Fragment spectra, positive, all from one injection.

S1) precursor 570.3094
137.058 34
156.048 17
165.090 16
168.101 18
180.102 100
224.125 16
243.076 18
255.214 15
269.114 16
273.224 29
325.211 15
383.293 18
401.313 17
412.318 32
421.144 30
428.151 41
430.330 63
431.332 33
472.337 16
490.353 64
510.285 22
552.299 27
Assigned ions: 490.353 C29H48NO5+, 430.330 C27H44NO3+, 180.102 C10H14NO2+, 137.058 C8H9O2+. Tentative composition C29H48NO8S+. Confidence 0.59. Observed at 384 s.

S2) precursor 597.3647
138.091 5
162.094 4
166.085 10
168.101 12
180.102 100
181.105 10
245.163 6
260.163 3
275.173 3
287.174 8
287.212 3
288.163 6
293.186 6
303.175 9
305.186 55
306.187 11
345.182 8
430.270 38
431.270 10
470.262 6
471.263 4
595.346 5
Tentatively Stercobilinogen, CCC1C(=O)NC(Cc2[nH]c(Cc3[nH]c(CC4NC(=O)C(C)C4CC)c(C)c3CCC(=O)O)c(CCC(=O)O)c2C)C1C (C33H48N4O6, [M+H]+). Class: Tetrapyrroles and derivatives. Confidence 0.58. Observed at 394 s.
Possible structures for C33H48N4O6 [M+H]+ (probability): Stercobilinogen, CCC1C(=O)NC(Cc2[nH]c(Cc3[nH]c(CC4NC(=O)C(C)C4CC)c(C)c3CCC(=O)O)c(CCC(=O)O)c2C)C1C: 0.58 | none of these: 0.42

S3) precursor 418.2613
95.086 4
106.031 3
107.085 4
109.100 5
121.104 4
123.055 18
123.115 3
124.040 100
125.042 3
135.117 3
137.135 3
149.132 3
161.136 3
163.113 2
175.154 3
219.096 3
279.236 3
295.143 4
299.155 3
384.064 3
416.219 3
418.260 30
Tentative composition C21H40NO5S+. This scan alone may not settle the call. Confidence 0.64. Observed at 369 s.

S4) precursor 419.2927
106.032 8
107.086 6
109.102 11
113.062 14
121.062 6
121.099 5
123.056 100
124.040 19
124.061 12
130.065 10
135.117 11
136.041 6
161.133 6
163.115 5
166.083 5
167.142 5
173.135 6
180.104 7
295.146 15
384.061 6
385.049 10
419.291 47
Small ions: 161.133 C12H17+, 135.117 C10H15+, 130.065 C9H8N+, 124.040 C6H6NO2+, 107.086 C8H11+. Observed at 374 s.

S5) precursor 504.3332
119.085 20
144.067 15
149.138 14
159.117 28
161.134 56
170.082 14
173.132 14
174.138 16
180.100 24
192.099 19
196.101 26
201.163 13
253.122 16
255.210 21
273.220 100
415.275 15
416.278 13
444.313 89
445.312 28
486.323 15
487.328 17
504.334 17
Fragments: 444.313 C27H42NO4+, 273.220 C19H29O+, 159.117 C12H15+. Tentative composition C29H46NO6+. Confidence 0.80. Observed at 374 s.

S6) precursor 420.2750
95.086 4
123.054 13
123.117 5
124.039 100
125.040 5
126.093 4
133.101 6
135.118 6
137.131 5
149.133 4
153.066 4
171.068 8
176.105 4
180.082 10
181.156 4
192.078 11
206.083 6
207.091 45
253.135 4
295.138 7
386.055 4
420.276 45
Tentative composition C24H38NO5+. This scan alone may not settle the call. Confidence 0.84. Observed at 379 s.

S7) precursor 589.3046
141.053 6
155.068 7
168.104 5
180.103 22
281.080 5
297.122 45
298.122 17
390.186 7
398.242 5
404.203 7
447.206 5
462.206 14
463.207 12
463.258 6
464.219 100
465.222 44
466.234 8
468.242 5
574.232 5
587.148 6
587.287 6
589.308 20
Assigned ions: 462.206 C31H28NO3+, 298.122 C21H16NO+, 297.122 C17H17N2O3+. Ion C33H41N4O6+, likely [M+H]+ of C33H40N4O6; structure open. Class: Tetrapyrroles and derivatives. Confidence 0.77. Observed at 374 s.
Possible structures for C33H40N4O6 [M+H]+ (probability): CCC1=C(C)C(C=c2[nH]c(=Cc3[nH]c(CC4NC(=O)C(C)=C4CC)c(C)c3CCC(=O)O)c(CCC(=O)O)c2C)=NC1=O: 0.47 | none of these: 0.53

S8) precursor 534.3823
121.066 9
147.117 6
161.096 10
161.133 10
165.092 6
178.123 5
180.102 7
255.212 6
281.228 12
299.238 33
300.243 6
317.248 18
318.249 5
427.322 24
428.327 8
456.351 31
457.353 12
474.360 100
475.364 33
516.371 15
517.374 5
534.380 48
Fragments: 474.360 C29H48NO4+, 427.322 C28H43O3+, 299.238 C21H31O+. Ion C31H52NO6+, likely [M+H]+ of C31H51NO6; structure open. Confidence 0.73. Observed at 371 s.

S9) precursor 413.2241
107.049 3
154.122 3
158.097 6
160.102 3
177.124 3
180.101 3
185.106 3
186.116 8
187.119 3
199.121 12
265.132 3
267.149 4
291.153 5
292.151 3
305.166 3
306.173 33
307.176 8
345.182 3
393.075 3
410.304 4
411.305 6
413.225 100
No annotation. Observed at 370 s.

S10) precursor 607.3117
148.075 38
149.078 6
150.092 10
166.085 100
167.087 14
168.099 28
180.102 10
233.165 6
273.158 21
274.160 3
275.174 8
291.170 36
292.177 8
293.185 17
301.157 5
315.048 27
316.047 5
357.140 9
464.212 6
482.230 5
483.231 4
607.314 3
Fragments: 293.185 C16H25N2O3+, 291.170 C16H23N2O3+, 273.158 C16H21N2O2+, 166.085 C9H12NO2+, 150.092 C9H12NO+, 148.075 C9H10NO+. Tentative composition C33H43N4O7+. Class: Tetrapyrroles and derivatives. Confidence 0.88. Observed at 386 s.

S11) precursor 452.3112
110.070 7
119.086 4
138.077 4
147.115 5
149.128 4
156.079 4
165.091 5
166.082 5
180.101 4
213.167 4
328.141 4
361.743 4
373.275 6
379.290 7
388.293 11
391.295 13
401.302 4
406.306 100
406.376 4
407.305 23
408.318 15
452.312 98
Main product ions: 408.318 C23H42N3O3+, 406.306 C23H40N3O3+, 391.295 C23H39N2O3+. Ion C24H42N3O5+, likely [M+H]+ of C24H41N3O5; structure open. Confidence 0.74. Observed at 379 s.
Possible structures for C24H41N3O5 [M+H]+ (probability): O=C(O)CCCCCCCCCCCCCCCCC(=O)NC(Cc1cnc[nH]1)C(=O)O (in silico): 0.17 | none of these: 0.83

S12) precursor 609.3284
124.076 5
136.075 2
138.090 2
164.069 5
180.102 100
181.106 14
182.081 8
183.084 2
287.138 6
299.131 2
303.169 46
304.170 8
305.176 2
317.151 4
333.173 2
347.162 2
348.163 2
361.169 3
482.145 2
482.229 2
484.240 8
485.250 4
Assigned ions: 303.169 C17H23N2O3+, 180.102 C10H14NO2+. Ion C33H45N4O7+, likely [M+H]+ of C33H44N4O7; structure open. Class: Tetrapyrroles and derivatives. Confidence 0.86. Observed at 363 s.
Possible structures for C33H44N4O7 [M+H]+ (probability): CCC1=C(C)C(Cc2[nH]c(Cc3[nH]c(CC4NC(=O)C(C)=C4CCO)c(C)c3CCC(=O)O)c(CCC(=O)O)c2C)NC1=O: 0.30 | CC=C1C(=O)NC(Cc2[nH]c(Cc3[nH]c(=CC4NC(=O)C(C)C4CC)c(=CO)c3CCC(=O)O)c(CCC(=O)O)c2C)C1C: 0.04 | CCC1C(=O)NC(Cc2[nH]c(Cc3[nH]c(C=C4NC(=O)C(C)C4CC)c(C)c3CCC(=O)O)c(CCC(=O)O)c2C)C1=CO: 0.04 | none of these: 0.62

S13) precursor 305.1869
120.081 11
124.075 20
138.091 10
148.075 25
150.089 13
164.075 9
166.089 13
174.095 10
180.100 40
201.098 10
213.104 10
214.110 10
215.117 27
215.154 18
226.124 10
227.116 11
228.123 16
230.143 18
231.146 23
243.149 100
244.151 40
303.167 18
Fragment formulas: 243.149 C15H19N2O+, 215.117 C13H15N2O+, 148.075 C9H10NO+. Ion C17H25N2O3+, likely [M+H]+ of C17H24N2O3; structure open. Observed at 387 s.

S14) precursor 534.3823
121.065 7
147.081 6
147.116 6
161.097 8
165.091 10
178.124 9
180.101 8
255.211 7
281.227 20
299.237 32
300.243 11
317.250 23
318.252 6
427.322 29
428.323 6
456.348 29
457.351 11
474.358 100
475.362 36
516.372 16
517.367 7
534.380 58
Fragment formulas: 474.358 C29H48NO4+, 456.348 C29H46NO3+, 427.322 C28H43O3+, 299.237 C21H31O+, 281.227 C21H29+, 165.091 C10H13O2+. Ion C31H52NO6+, likely [M+H]+ of C31H51NO6; structure open. Confidence 0.73. Observed at 369 s.

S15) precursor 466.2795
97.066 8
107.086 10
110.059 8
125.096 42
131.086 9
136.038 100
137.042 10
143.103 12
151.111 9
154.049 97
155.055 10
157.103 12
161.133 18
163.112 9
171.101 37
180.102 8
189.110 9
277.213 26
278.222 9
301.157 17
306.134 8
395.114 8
Assigned ions: 171.101 C9H15O3+, 161.133 C12H17+, 154.049 C7H8NO3+, 136.038 C7H6NO2+, 125.096 C8H13O+, 107.086 C8H11+. Ion C25H40NO7+, likely [M+H]+ of C25H39NO7; structure open. Confidence 0.77. Observed at 361 s.

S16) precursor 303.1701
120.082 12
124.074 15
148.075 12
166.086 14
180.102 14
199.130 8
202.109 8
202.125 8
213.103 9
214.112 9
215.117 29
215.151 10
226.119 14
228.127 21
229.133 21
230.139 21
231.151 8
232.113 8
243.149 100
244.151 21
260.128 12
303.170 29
Fragment formulas: 243.149 C15H19N2O+, 229.133 C14H17N2O+, 215.117 C13H15N2O+, 180.102 C10H14NO2+, 166.086 C9H12NO2+, 124.074 C7H10NO+. [M+H]+ of C17H22N2O3; a weak lead is CCC1=C(C)C(=O)NC1=Cc1[nH]c(C)c(CCC(=O)O)c1C or something close to it. Confidence 0.51. Observed at 388 s.
Possible structures for C17H22N2O3 [M+H]+ (probability): CCC1=C(C)C(=O)NC1=Cc1[nH]c(C)c(CCC(=O)O)c1C: 0.10 | CCC1=C(CC)C(=Cc2[nH]cc(CCC(=O)O)c2C)NC1=O: 0.04 | CCC1=C(C)C(=O)NC1=Cc1cc(C)c(CCCC(=O)O)[nH]1: 0.03 | none of these: 0.83

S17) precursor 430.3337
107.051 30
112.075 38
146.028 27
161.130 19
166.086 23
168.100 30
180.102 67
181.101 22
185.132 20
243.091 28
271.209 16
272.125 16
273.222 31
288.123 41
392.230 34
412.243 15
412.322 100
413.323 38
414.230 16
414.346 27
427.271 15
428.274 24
Tentative composition C27H44NO3+. This scan alone may not settle the call. Much of the strong signal is not assigned to this ion. Observed at 371 s.

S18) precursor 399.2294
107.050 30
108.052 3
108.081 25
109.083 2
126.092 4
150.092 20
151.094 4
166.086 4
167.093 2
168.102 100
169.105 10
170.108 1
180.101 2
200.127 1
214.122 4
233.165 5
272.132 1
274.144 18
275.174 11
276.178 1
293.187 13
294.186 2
Main product ions: 168.102 C9H14NO2+, 108.081 C7H10N+, 107.050 C7H7O+. Ion C23H31N2O4+, likely [M+H]+ of C23H30N2O4; structure open. Confidence 0.85. Observed at 368 s.

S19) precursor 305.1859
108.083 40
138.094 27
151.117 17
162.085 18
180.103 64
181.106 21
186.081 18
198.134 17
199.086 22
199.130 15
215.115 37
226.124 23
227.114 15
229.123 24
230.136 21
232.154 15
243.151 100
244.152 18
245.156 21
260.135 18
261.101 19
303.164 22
Ion formula C17H25N2O3+; adduct and structure open. This scan alone may not settle the call. Much of the strong signal is not assigned to this ion. Observed at 393 s.

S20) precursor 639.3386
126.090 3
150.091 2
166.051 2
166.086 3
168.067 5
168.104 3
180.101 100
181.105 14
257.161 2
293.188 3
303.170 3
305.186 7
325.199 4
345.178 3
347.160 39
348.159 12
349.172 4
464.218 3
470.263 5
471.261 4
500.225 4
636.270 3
Ion C34H47N4O8+, likely [M+H]+ of C34H46N4O8; structure open. Confidence 0.74. Observed at 384 s.

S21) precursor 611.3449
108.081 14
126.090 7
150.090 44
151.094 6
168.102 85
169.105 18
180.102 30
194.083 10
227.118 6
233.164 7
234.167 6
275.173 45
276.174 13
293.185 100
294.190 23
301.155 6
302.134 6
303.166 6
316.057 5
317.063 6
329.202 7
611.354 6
Assigned ions: 293.185 C16H25N2O3+, 275.173 C16H23N2O2+, 180.102 C10H14NO2+, 168.102 C9H14NO2+, 150.090 C9H12NO+, 108.081 C7H10N+. Ion C33H47N4O7+, likely [M+H]+ of C33H46N4O7; structure open. Class: Tetrapyrroles and derivatives. Confidence 0.82. Observed at 391 s.

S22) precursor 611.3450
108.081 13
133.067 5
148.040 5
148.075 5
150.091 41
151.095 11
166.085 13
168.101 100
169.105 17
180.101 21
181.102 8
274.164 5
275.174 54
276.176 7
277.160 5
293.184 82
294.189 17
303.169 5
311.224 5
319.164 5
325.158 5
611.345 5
Main product ions: 293.184 C16H25N2O3+, 275.174 C16H23N2O2+, 180.101 C10H14NO2+, 168.101 C9H14NO2+, 166.085 C9H12NO2+, 150.091 C9H12NO+. Ion C33H47N4O7+, likely [M+H]+ of C33H46N4O7; structure open. Class: Tetrapyrroles and derivatives. Confidence 0.82. Observed at 389 s.

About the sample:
The study covers: Homo sapiens, Rattus norvegicus
Mass spectrometer: maXis
Preparation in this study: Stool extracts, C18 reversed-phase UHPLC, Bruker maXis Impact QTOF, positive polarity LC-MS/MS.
Material: stool
Method: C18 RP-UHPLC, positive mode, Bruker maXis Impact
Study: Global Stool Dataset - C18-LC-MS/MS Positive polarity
Keywords: Stool
